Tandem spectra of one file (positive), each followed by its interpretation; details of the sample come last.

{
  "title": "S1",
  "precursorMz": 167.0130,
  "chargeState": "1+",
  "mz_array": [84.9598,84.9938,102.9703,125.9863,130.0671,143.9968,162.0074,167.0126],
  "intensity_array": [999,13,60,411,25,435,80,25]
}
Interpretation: Reads as inorganic or metal-containing ion. Elutes at 15 s.

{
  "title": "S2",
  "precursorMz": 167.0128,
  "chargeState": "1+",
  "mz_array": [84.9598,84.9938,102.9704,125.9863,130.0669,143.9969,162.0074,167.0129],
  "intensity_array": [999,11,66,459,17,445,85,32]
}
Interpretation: Reads as inorganic or metal-containing ion. Elutes at 60 s.

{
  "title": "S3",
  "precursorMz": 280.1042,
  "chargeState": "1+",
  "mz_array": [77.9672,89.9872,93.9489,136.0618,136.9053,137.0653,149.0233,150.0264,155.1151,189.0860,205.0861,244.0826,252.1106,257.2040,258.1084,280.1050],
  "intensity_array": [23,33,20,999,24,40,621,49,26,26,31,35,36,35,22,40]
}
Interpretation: [M+H]+ of C11H13N5O4; best candidate, uncertain: decoyinine, C=C1OC(CO)(n2cnc3c(N)ncnc32)C(O)C1O. Elutes at 68 s.
Peaks:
  m/z 280.1050 precursor
  m/z 149.0233 C8H5O3+
  m/z 136.0618 C5H6N5+
Possible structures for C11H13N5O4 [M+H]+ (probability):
  decoyinine, C=C1OC(CO)(n2cnc3c(N)ncnc32)C(O)C1O 55%
  [5-(6-aminopurin-9-yl)-3-hydroxyoxolan-2-yl]methyl formate, Nc1ncnc2c1ncn2C1CC(O)C(COC=O)O1 6%
  O=CNc1ncnc2c1ncn2C1CC(O)C(CO)O1 (in silico) 3%
  something else 36%

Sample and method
Study organism: Actinobacteria
Preparation in this study: Bacterial isolates cultured, extracted, and analysed by LC-MS on a Thermo Exactive mass spectrometer with Dionex UltiMate 3000 U-HPLC.
Data set: Awakening ancient polar Actinobacteria: diversity, evolution and specialized metabolite potential
